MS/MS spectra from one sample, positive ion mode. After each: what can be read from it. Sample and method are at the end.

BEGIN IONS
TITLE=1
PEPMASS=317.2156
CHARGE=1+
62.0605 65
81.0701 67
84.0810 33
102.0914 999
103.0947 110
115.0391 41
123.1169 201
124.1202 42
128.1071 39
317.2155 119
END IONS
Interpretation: Likely formula C16H29NO5 ([M+H]+, ion C16H30NO5+). What was isolated is the M+1 isotope of that ion. Confidence 0.76. RT 2.0 min.

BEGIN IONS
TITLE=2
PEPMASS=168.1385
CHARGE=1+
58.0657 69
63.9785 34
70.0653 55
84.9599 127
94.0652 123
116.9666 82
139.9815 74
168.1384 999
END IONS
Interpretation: Ion formula C10H18NO+; adduct and structure open. RT 0.6 min.

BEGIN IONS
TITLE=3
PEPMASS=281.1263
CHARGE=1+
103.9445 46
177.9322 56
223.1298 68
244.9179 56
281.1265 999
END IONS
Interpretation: Ion formula C15H18N2NaO2+; adduct and structure open. This ion alone may not settle the call. RT 3.5 min.

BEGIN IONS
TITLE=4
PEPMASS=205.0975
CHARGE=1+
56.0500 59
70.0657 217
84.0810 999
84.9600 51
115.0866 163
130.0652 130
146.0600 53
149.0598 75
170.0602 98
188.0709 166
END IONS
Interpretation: [M+H]+ of C11H12N2O2, probably Tryptophan, NC(Cc1c[nH]c2ccccc12)C(=O)O. Confidence 0.74. RT 1.3 min.
Annotated peaks: 56.0500 C3H6N+; 70.0657 C4H8N+; 84.0810 C5H10N+; 130.0652 C9H8N+ indolylmethyl (quinolinium); 146.0600 C9H8NO+ loss of C2H5NO; 149.0598 C9H9O2+ loss of C2H4N2; 170.0602 C11H8NO+ loss of H2O + NH3; 188.0709 C11H10NO2+ loss of NH3
Ranked candidates for C11H12N2O2 [M+H]+: Tryptophan, NC(Cc1c[nH]c2ccccc12)C(=O)O 0.74; none of these 0.26

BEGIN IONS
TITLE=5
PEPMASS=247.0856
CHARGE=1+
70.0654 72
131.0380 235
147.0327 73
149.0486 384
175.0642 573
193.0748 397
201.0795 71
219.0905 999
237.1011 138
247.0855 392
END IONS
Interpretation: Reads as calcium adduct ion (CaC9H19O5+). Confidence 0.96. RT 3.0 min.

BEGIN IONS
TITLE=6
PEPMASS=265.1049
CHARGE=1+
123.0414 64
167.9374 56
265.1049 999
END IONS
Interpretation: Ion formula probably C12H18NaO5+. This ion alone may not settle the call. Confidence 0.84. RT 4.1 min.
Annotated peaks: 123.0414 C5H8NaO2+; 265.1049 C12H18NaO5+ (precursor)

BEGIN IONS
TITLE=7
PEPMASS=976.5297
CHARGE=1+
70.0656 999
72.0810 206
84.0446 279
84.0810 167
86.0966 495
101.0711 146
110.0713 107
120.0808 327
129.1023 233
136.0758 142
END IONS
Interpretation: Low-mass fragments fit 136.0758 C8H10NO+, 129.1023 C6H13N2O+, 120.0808 C8H10N+, 110.0713 C5H8N3+, 101.0711 C4H9N2O+, 86.0966 C5H12N+, 84.0810 C5H10N+, 84.0446 C4H6NO+, 72.0810 C4H10N+, 70.0656 C4H8N+. RT 4.4 min.

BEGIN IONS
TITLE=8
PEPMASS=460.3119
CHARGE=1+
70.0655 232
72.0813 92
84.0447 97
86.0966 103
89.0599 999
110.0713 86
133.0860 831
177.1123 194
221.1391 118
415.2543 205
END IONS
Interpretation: Ion formula probably C20H46NO10+. Likely class: Organooxygen compounds. Confidence 0.88. RT 2.7 min.
Annotated peaks: 89.0599 C4H9O2+; 133.0860 C6H13O3+; 177.1123 C8H17O4+; 221.1391 C10H21O5+; 415.2543 C18H39O10+ loss of C2H7N

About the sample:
Source: Pseudomonas psychrophila
Mass spectrometer: Q Exactive
Preparation in this study: Bacterial SPE extracts; C18 reversed-phase UHPLC, Thermo Q Exactive, positive polarity LC-MS/MS.
Method: C18 RP, positive, Q Exactive
Study: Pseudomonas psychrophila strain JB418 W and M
Keywords: bacteria, cheese culture
